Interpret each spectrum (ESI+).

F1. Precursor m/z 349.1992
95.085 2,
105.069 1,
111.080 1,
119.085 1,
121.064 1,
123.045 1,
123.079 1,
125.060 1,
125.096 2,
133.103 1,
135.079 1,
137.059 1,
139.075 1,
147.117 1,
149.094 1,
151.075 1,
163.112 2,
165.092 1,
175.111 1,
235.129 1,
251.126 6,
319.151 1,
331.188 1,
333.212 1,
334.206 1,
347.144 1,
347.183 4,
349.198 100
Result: Ion formula probably C18H30NaO5+. RT 5.1 min.
Chance of each structure for C18H30O5 [M+Na]+: CC1CCC2C(C)C(CCCO)OC3OC4(C)CCC1C32OO4 15%; CC(O)CC1OC2OC3(C)CCC4C(C)CCC(C1C)C24OO3 6%; something else 79%
Peaks: 95.085 C7H11+; 105.069 C8H9+; 111.080 C7H11O+; 119.085 C9H11+; 121.064 C8H9O+; 123.045 C7H7O2+; 125.060 C7H9O2+; 125.096 C8H13O+; 137.059 C8H9O2+; 147.117 C11H15+; 149.094 C8H14NaO+; 151.075 C9H11O2+; 163.112 C11H15O+; 165.092 C10H13O2+; 251.126 C12H20NaO4+ loss of C6H10O; 331.188 C18H28NaO4+ loss of H2O; 349.198 C18H30NaO5+ (precursor)

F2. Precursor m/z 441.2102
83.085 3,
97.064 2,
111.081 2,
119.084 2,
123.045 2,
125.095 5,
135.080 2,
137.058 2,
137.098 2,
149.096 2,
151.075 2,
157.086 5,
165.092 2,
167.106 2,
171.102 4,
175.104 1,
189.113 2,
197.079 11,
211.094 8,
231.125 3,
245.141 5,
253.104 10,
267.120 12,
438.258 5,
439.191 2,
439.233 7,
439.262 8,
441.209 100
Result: Ion formula C20H34NaO9+; adduct and structure open. Class: Glycerolipids. RT 5.2 min.
Peaks: 83.085 C6H11+; 97.064 C6H9O+; 111.081 C7H11O+; 123.045 C7H7O2+; 125.095 C8H13O+; 135.080 C9H11O+; 137.058 C6H10NaO2+; 149.096 C10H13O+; 151.075 C9H11O2+; 157.086 C8H13O3+; 165.092 C10H13O2+; 171.102 C9H15O3+; 189.113 C9H17O4+; 197.079 C8H14NaO4+; 211.094 C9H16NaO4+; 253.104 C11H18NaO5+; 441.209 C20H34NaO9+ (precursor)

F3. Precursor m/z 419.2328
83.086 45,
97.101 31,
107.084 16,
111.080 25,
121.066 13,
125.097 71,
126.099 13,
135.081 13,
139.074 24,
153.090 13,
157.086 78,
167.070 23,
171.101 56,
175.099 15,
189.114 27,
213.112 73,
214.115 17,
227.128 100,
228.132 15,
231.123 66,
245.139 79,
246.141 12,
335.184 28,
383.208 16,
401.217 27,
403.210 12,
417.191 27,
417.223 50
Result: By mass alone: 171.101 C9H15O3+, 135.081 C9H11O+, 111.080 C7H11O+, 97.101 C7H13+, 83.086 C6H11+. No formula scored well. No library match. RT 5.2 min.

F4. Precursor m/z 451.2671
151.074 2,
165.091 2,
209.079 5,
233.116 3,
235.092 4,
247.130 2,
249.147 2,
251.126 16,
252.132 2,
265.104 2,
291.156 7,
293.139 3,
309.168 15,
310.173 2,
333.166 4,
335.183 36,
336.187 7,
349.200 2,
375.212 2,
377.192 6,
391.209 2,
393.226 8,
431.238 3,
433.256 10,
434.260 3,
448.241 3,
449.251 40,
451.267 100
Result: Ion formula probably C23H40NaO7+. RT 5.2 min.
Peaks: 151.074 C7H12NaO2+; 165.091 C10H13O2+; 209.079 C9H14NaO4+; 233.116 C12H18NaO3+; 249.147 C13H22NaO3+; 251.126 C12H20NaO4+; 309.168 C15H26NaO5+; 335.183 C17H28NaO5+; 349.200 C18H30NaO5+; 391.209 C20H32NaO6+ loss of C3H8O; 393.226 C20H34NaO6+ loss of C3H6O; 433.256 C23H38NaO6+ loss of H2O; 451.267 C23H40NaO7+ (precursor)

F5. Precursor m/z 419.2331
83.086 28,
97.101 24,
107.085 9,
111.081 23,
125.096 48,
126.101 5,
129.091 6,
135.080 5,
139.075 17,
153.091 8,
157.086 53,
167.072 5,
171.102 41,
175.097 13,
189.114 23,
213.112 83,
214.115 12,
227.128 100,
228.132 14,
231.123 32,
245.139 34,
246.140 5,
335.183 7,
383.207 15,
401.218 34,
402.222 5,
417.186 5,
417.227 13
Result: By mass alone: 171.102 C9H15O3+, 157.086 C8H13O3+, 129.091 C7H13O2+, 125.096 C8H13O+, 111.081 C7H11O+, 97.101 C7H13+, 83.086 C6H11+. Formula candidates: C18H35N4O5S+ 0.11. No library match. RT 5.2 min.

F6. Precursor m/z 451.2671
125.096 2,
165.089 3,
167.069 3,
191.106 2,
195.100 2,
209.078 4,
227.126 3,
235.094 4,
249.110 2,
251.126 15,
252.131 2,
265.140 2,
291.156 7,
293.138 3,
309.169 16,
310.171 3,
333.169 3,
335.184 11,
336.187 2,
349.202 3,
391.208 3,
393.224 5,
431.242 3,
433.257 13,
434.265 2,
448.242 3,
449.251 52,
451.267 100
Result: Ion formula probably C23H40NaO7+. RT 5.2 min.

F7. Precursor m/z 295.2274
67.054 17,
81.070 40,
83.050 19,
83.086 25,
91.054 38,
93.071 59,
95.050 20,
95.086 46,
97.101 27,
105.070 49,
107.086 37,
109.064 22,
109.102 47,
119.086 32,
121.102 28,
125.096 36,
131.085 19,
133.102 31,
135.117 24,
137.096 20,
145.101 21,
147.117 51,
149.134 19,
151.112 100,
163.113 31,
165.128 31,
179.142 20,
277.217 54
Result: Ion C18H31O3+, likely [M+H]+ of C18H30O3; structure open. Class: Fatty Acyls. RT 5.3 min.
Peaks: 67.054 C5H7+; 81.070 C6H9+; 83.050 C5H7O+; 83.086 C6H11+; 91.054 C7H7+; 95.050 C6H7O+; 95.086 C7H11+; 97.101 C7H13+; 105.070 C8H9+; 107.086 C8H11+; 109.064 C7H9O+; 109.102 C8H13+; 119.086 C9H11+; 121.102 C9H13+; 125.096 C8H13O+; 131.085 C10H11+; 133.102 C10H13+; 135.117 C10H15+; 137.096 C9H13O+; 145.101 C11H13+; 147.117 C11H15+; 151.112 C10H15O+; 163.113 C11H15O+; 165.128 C11H17O+; 277.217 C18H29O2+ loss of H2O

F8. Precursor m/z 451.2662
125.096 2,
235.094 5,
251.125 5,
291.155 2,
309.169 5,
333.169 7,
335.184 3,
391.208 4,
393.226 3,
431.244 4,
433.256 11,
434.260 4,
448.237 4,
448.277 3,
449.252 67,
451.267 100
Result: Ion formula probably C23H40NaO7+. This scan alone may not settle the call. RT 5.3 min.

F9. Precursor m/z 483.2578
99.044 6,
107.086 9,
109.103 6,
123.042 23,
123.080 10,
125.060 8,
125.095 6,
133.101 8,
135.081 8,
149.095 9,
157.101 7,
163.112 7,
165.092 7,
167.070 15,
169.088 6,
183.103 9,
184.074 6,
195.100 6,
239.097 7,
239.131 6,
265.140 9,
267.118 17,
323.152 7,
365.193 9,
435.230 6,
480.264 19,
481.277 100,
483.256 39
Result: By mass alone: 163.112 C11H15O+, 157.101 C12H13+, 135.081 C9H11O+, 133.101 C10H13+, 125.060 C7H9O2+, 99.044 C5H7O2+. No formula scored well. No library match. RT 5.3 min.

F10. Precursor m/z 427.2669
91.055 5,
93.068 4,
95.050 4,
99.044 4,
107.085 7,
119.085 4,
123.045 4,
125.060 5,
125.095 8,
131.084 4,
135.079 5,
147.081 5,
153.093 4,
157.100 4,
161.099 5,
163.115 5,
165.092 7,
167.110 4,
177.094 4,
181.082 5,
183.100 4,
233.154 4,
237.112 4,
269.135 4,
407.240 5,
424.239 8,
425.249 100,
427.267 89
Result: By mass alone: 165.092 C10H13O2+, 107.085 C8H11+. No formula scored well. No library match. RT 5.3 min.

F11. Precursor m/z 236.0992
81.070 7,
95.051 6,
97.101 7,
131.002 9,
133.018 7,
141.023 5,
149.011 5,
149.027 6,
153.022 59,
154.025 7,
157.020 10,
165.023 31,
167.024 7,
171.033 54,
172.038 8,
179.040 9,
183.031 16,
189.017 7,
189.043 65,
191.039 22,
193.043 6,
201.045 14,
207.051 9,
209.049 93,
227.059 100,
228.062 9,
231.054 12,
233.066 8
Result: Likely calcium adduct ion: CaC8H22NO2S+. RT 5.4 min.

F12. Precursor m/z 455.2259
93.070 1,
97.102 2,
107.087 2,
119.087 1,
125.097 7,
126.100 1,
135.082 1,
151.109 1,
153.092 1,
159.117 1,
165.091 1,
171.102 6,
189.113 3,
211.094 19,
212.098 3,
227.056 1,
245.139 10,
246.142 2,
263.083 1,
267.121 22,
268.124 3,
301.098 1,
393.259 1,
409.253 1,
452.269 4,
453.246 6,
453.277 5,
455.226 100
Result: Ion formula probably C21H36NaO9+. RT 5.4 min.
Peaks: 97.102 C7H13+; 119.087 C9H11+; 125.097 C8H13O+; 171.102 C9H15O3+; 189.113 C9H17O4+; 211.094 C9H16NaO4+; 227.056 C10H11O6+; 245.139 C12H21O5+; 267.121 C12H20NaO5+; 455.226 C21H36NaO9+ (precursor)

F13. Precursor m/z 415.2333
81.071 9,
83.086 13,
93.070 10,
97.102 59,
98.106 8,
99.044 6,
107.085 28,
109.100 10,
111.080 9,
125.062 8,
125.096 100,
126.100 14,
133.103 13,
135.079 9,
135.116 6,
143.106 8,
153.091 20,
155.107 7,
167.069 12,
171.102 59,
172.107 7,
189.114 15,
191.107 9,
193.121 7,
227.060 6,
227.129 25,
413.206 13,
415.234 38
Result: Ion formula probably C21H35O8+. RT 5.4 min.
Peaks: 81.071 C6H9+; 83.086 C6H11+; 93.070 C7H9+; 97.102 C7H13+; 99.044 C5H7O2+; 107.085 C8H11+; 125.096 C8H13O+; 143.106 C8H15O2+; 153.091 C9H13O2+; 155.107 C9H15O2+; 171.102 C9H15O3+; 191.107 C12H15O2+; 227.129 C12H19O4+; 415.234 C21H35O8+ (precursor)

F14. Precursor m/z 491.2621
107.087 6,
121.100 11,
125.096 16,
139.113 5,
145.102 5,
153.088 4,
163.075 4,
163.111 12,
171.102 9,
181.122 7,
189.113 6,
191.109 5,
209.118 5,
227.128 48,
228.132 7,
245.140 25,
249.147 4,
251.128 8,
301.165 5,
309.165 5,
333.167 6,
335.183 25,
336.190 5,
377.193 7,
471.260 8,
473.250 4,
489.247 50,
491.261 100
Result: By mass alone: 171.102 C9H15O3+, 145.102 C11H13+, 139.113 C9H15O+, 125.096 C8H13O+. No formula scored well. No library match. RT 5.4 min.

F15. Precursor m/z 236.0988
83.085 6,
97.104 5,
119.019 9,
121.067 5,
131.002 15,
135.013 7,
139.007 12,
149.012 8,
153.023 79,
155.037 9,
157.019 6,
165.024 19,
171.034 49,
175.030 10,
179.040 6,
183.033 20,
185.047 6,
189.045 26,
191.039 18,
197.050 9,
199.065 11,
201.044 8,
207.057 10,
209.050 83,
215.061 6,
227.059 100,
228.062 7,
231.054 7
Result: Likely calcium adduct ion: CaC8H22NO2S+. RT 5.5 min.

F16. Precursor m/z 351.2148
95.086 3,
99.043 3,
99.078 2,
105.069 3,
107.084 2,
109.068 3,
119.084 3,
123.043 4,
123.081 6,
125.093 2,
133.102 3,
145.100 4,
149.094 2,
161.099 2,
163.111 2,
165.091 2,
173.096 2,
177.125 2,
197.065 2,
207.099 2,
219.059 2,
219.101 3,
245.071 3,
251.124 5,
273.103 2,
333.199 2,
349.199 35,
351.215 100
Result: Ion formula probably C18H32NaO5+. RT 5.5 min.

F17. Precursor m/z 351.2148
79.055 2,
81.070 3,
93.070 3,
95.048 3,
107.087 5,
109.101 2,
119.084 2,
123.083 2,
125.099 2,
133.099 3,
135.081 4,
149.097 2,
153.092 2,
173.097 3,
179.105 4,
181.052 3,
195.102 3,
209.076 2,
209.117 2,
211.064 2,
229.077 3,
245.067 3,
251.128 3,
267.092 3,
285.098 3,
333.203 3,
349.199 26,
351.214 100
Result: Ion formula probably C18H32NaO5+. RT 5.5 min.

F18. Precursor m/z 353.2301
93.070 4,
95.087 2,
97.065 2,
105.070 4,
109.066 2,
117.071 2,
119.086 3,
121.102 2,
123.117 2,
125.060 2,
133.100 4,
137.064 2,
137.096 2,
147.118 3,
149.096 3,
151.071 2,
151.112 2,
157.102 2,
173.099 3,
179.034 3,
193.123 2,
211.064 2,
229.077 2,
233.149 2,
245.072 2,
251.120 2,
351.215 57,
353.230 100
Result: Ion formula probably C18H34NaO5+. This scan alone may not settle the call. RT 5.5 min.

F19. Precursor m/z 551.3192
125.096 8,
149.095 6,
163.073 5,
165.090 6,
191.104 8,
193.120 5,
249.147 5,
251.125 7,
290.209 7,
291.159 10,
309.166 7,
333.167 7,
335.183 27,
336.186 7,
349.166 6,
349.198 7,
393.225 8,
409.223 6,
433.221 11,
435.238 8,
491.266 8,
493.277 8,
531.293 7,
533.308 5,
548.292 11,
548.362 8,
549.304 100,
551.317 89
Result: By mass alone: 125.096 C8H13O+. No formula scored well. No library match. RT 5.5 min.

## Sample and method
Species: Homo sapiens
MS platform: maXis
Preparation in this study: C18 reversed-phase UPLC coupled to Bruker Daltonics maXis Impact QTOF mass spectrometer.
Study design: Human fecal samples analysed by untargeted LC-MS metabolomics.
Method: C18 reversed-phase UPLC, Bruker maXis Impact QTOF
Material: feces
Dataset: ONR - Human- QTOF
